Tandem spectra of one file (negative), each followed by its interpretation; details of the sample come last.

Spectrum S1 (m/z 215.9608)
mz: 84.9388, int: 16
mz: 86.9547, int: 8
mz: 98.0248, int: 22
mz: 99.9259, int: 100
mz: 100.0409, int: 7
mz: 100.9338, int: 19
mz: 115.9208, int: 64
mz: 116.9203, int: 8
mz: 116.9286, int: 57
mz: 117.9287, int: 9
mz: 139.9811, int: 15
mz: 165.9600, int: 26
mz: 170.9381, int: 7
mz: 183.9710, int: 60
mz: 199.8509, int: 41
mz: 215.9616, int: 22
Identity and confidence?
Likely inorganic or metal-containing ion. Eluted at 9.2 min. Energy setting: 40.

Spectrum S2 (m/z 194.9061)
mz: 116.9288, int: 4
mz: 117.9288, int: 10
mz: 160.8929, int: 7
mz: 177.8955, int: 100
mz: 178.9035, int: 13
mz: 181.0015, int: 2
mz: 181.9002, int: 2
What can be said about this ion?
Likely inorganic or metal-containing ion. Eluted at 9.2 min. Energy setting: 40.

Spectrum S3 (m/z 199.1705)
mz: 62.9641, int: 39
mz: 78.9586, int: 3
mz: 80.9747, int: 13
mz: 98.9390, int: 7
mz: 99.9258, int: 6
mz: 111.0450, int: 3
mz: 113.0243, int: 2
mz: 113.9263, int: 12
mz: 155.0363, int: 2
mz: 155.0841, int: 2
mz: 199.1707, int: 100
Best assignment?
Composition C12H23O2-; not identified further. The spectrum may be mixed. Eluted at 9.2 min. Energy setting: 40.

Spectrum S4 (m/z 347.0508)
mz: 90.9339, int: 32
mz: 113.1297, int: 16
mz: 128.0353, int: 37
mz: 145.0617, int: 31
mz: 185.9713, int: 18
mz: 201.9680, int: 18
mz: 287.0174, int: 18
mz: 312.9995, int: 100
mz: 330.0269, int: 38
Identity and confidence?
No confident match or formula. Eluted at 9.1 min. Energy setting: 40.

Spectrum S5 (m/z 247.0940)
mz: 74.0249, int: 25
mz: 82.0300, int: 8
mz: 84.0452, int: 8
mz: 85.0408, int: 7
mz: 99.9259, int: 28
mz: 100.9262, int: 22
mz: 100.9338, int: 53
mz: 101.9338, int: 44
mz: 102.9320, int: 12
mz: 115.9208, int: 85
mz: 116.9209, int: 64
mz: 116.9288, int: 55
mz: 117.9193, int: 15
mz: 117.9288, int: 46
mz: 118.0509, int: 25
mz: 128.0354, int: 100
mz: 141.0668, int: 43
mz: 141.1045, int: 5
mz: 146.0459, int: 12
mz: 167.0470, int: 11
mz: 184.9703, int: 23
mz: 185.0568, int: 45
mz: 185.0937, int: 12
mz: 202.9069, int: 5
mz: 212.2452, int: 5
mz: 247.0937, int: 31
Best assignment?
[M-H]- of C9H16N2O6; a weak lead is gamma-glutamylthreonine, CC(O)C(NC(=O)CCC(N)C(=O)O)C(=O)O or something close to it. Some main peaks are unassigned, so the spectrum may be mixed. The spectrum may be mixed. Eluted at 9.2 min. Energy setting: 40.

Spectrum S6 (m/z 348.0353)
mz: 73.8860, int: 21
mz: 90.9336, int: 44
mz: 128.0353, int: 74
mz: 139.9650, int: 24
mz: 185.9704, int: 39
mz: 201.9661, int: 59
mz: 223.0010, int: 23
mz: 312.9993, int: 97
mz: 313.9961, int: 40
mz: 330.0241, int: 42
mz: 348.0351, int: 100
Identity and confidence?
Mass differences fit H2O to 330.0241. Eluted at 9.2 min. Energy setting: 40.

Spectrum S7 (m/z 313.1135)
mz: 84.0454, int: 2
mz: 101.0720, int: 2
mz: 109.0408, int: 6 = C5H5N2O-
mz: 125.0362, int: 2
mz: 127.0514, int: 20 = C5H7N2O2-
mz: 128.0356, int: 10 = C5H6NO3-
mz: 145.0620, int: 100 = C5H9N2O3-
mz: 168.0152, int: 1
mz: 228.9742, int: 1
mz: 276.8813, int: 1
mz: 279.0486, int: 3
mz: 313.1137, int: 14 = C12H17N4O6- (precursor)
Best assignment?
Ion formula probably C12H17N4O6-. Eluted at 9.2 min. Energy setting: 40.

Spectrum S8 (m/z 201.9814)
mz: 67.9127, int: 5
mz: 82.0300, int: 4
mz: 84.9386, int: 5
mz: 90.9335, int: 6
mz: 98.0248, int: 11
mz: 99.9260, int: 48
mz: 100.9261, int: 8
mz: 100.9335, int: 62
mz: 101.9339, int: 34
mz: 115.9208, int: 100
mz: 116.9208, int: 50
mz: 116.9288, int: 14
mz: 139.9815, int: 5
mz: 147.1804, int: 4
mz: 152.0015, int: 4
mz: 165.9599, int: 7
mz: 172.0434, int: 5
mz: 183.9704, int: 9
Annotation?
Likely inorganic or metal-containing ion. Eluted at 9.1 min. Energy setting: 40.

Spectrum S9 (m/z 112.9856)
mz: 68.9959, int: 100 = CF3- (CO2 lost)
mz: 85.0296, int: 32
mz: 96.0085, int: 15
What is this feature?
Likely Trifluoroacetic acid, O=C(O)C(F)(F)F (C2HF3O2, [M-H]-). The spectrum may be mixed. Eluted at 9.2 min. Energy setting: 40.
Chance of each structure for C2HF3O2 [M-H]-: Trifluoroacetic acid, O=C(O)C(F)(F)F 0.72 | 2,2-difluoro-2-hydroxyacetyl fluoride, O=C(F)C(O)(F)F 0.04 | 3,3,4-trifluorodioxetane, FC1OOC1(F)F 0.03 | not listed 0.21

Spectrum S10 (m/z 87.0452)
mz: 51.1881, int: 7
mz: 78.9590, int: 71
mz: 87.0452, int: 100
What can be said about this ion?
Ion formula probably C4H7O2-. A better scan would help confirm this. The spectrum may be mixed. Eluted at 9.2 min. Energy setting: 40.

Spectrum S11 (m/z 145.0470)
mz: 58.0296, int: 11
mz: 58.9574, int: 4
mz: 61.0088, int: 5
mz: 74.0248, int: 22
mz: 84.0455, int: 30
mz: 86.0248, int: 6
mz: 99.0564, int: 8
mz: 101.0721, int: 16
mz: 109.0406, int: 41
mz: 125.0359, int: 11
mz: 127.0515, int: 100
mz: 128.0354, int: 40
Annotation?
No annotation. The spectrum may be mixed. Eluted at 9.1 min. Energy setting: 40.

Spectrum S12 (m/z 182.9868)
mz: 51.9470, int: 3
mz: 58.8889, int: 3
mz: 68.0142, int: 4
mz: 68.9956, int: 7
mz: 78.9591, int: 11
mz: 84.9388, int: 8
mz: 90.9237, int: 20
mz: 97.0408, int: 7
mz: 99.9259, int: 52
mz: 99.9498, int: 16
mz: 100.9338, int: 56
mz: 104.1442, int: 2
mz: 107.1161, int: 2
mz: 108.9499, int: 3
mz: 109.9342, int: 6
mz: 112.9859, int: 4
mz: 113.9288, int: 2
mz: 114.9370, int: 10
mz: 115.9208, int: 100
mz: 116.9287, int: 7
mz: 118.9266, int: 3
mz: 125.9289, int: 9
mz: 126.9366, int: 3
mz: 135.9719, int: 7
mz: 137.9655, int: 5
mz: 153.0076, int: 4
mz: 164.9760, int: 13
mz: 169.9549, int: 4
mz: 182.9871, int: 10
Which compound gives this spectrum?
Likely inorganic or metal-containing ion. Eluted at 9.2 min. Energy setting: 40.

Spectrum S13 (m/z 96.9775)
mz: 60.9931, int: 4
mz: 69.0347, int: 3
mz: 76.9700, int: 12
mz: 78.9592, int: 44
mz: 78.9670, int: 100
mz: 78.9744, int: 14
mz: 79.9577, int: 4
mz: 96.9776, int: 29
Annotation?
Likely inorganic or metal-containing ion. The spectrum may be mixed. Eluted at 9.2 min. Energy setting: 40.

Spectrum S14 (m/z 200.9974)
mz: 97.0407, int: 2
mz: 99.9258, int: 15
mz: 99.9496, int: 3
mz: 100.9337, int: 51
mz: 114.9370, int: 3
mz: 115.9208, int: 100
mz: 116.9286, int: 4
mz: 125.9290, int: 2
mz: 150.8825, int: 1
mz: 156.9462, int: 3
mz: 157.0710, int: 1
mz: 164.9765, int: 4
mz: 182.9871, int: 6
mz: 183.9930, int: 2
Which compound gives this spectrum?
Likely inorganic or metal-containing ion. Eluted at 9.2 min. Energy setting: 40.

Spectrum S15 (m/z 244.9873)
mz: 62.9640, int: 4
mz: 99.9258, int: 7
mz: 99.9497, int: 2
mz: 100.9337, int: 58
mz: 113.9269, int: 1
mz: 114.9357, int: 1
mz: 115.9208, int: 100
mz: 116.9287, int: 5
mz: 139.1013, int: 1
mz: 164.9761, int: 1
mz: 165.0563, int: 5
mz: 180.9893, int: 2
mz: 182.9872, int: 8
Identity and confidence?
Likely inorganic or metal-containing ion. Eluted at 9.2 min. Energy setting: 40.

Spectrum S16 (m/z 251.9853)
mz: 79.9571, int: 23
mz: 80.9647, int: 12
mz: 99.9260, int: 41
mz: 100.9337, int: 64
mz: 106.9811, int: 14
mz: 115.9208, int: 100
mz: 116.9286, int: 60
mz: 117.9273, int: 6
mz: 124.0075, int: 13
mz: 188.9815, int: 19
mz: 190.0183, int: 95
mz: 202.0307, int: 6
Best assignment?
Likely inorganic or metal-containing ion. Eluted at 9.2 min. Energy setting: 40.

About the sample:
Mass spectrometer: Thermo Q Exactive HF-X Orbitrap
Method: negative ion data-dependent MS/MS
Run type: pooled QC
This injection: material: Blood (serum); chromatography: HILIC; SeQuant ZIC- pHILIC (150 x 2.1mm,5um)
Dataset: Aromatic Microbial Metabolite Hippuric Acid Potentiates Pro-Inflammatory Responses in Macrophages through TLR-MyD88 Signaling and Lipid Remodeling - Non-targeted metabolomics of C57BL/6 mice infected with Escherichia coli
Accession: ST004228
